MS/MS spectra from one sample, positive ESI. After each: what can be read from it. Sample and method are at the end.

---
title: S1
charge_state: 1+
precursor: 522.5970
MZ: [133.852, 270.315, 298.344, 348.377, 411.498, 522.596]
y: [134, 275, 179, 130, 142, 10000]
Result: Ion formula C36H76N+; adduct and structure open. Retention time: 8.6 min.

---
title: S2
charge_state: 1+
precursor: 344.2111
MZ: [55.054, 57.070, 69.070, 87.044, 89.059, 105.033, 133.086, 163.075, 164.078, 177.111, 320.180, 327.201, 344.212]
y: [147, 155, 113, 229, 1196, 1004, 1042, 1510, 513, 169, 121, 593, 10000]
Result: By mass alone: 133.086 C6H13O3+, 89.059 C4H9O2+, 87.044 C4H7O2+, 69.070 C5H9+, 57.070 C4H9+, 55.054 C4H7+. No formula scored well. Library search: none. Retention time: 10.2 min.

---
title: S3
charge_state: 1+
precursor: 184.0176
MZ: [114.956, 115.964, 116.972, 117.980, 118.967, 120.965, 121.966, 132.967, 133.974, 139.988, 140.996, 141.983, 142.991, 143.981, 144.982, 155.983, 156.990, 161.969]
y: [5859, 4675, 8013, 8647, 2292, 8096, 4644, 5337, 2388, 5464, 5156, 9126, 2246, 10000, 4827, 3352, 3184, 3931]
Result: Reads as inorganic or metal-containing ion. Retention time: 9.5 min.

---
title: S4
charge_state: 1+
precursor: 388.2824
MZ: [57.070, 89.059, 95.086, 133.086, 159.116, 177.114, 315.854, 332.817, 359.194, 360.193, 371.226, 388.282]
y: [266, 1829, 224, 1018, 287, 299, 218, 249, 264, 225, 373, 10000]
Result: By mass alone: 133.086 C6H13O3+, 95.086 C7H11+, 89.059 C4H9O2+, 57.070 C4H9+. No formula scored well. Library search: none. Retention time: 9.8 min.

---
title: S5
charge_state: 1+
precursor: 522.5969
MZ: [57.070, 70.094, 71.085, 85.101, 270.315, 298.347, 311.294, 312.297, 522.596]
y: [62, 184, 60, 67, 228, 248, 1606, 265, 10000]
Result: Tentative composition C36H76N+. Retention time: 9.2 min.

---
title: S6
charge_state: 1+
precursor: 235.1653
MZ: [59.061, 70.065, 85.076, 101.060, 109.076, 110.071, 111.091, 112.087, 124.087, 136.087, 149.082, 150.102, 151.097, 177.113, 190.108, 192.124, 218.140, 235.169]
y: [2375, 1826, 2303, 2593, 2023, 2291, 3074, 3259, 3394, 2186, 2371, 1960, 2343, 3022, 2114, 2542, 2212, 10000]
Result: Mass differences fit NH3 to 218.140, C2H7N to 190.108. By mass alone: 150.102 C8H12N3+, 149.082 C7H9N4+, 136.087 C7H10N3+, 124.087 C6H10N3+, 112.087 C5H10N3+, 110.071 C5H8N3+, 101.060 C5H9O2+, 85.076 C4H9N2+, 70.065 C4H8N+, 59.061 C2H7N2+. No formula scored well. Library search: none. Retention time: 10.7 min.

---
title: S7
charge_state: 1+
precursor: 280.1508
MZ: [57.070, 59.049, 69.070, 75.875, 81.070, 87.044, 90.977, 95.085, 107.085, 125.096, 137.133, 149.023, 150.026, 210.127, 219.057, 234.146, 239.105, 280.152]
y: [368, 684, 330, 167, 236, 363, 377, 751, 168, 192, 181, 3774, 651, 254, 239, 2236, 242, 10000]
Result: Mass differences fit CH2O2 to 234.146. By mass alone: 125.096 C8H13O+, 95.085 C7H11+, 87.044 C4H7O2+, 81.070 C6H9+, 69.070 C5H9+, 59.049 C3H7O+, 57.070 C4H9+. No formula scored well. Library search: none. Retention time: 9.8 min.

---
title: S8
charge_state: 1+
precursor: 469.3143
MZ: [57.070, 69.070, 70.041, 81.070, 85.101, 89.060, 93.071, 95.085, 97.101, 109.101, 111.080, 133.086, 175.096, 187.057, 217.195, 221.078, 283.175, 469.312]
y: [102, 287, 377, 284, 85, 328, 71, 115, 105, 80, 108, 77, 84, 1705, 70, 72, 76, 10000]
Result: By mass alone: 111.080 C7H11O+, 97.101 C7H13+, 95.085 C7H11+, 89.060 C4H9O2+, 85.101 C6H13+, 81.070 C6H9+, 69.070 C5H9+, 57.070 C4H9+. No formula scored well. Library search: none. Retention time: 8.3 min.

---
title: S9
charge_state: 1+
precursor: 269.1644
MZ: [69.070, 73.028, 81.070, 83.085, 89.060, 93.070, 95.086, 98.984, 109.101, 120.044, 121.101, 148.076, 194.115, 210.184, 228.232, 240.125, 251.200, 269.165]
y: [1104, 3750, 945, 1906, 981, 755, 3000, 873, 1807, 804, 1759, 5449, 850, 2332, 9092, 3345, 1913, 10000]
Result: By mass alone: 121.101 C9H13+, 109.101 C8H13+, 95.086 C7H11+, 93.070 C7H9+, 89.060 C4H9O2+, 83.085 C6H11+, 81.070 C6H9+, 69.070 C5H9+. No formula scored well. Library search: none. Retention time: 9.7 min.

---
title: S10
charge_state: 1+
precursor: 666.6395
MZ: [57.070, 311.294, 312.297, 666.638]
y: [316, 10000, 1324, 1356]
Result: Tentative composition C42H84NO4+. Retention time: 9.6 min.
Peak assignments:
666.638 C42H84NO4+ precursor
311.294 C20H39O2+
Ranked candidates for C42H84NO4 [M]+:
dimethylbis[2-(octadecanoyloxy)ethyl]azanium, CCCCCCCCCCCCCCCCCC(=O)OCC[N+](C)(C)CCOC(=O)CCCCCCCCCCCCCCCCC, p=30%
none of these, p=70%

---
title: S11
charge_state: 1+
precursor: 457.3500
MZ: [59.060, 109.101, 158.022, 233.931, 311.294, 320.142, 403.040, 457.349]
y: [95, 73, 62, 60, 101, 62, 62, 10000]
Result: Ion formula C24H50NaO6+; adduct and structure open. This ion alone may not settle the call. Retention time: 8.1 min.

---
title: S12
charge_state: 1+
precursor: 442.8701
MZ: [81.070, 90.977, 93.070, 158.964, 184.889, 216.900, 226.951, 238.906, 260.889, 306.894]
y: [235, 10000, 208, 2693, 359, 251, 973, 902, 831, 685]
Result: Reads as inorganic or metal-containing ion. Retention time: 12.1 min.

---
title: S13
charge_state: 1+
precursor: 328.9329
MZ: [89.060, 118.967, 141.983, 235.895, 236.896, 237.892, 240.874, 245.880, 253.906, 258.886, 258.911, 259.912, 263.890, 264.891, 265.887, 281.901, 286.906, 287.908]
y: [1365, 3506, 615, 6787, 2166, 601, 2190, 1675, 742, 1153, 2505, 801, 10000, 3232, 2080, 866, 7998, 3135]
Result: Reads as inorganic or metal-containing ion. Retention time: 8.5 min.

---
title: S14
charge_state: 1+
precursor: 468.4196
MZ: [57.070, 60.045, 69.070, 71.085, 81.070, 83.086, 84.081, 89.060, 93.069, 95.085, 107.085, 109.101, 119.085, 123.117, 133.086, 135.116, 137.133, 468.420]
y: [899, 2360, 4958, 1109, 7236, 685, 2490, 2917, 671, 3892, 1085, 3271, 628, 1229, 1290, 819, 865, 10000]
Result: Ion C32H54NO+, likely [M+H]+ of C32H53NO; structure open. Retention time: 9.3 min.
Peak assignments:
468.420 C32H54NO+ precursor
137.133 C10H17+
135.116 C10H15+
123.117 C9H15+
119.085 C9H11+
109.101 C8H13+
107.085 C8H11+
95.085 C7H11+
93.069 C7H9+
84.081 C5H10N+
83.086 C6H11+
81.070 C6H9+
71.085 C5H11+
69.070 C5H9+
60.045 C2H6NO+
57.070 C4H9+

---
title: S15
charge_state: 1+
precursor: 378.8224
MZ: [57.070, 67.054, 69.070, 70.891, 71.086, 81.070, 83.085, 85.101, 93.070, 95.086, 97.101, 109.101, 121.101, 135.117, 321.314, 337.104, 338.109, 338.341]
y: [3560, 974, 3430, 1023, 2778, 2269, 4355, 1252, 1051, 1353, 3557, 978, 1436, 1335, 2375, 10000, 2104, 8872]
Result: By mass alone: 135.117 C10H15+, 121.101 C9H13+, 109.101 C8H13+, 97.101 C7H13+, 95.086 C7H11+, 93.070 C7H9+, 85.101 C6H13+, 83.085 C6H11+, 81.070 C6H9+, 71.086 C5H11+, 69.070 C5H9+, 67.054 C5H7+, 57.070 C4H9+. No formula scored well. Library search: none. Retention time: 9.2 min.

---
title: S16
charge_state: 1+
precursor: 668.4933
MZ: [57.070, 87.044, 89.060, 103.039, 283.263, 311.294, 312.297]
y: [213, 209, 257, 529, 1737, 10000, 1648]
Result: [M+NH4]+ of C34H66O11; probably CCCCCCCCCCCCCCCCCC(=O)OCCOCCOCCOCCOCCOCCOCCOCC(=O)O or a near isomer. Likely class: Carboxylic acids and derivatives. Retention time: 8.9 min.
Peak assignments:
311.294 C20H39O2+
283.263 C18H35O2+
103.039 C4H7O3+
Ranked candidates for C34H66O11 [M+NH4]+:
CCCCCCCCCCCCCCCCCC(=O)OCCOCCOCCOCCOCCOCCOCCOCC(=O)O, p=72%
none of these, p=28%

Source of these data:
Instrument: Q Exactive
Sample: method: C18 positive ESI Q Exactive Plus; run type: blank
Data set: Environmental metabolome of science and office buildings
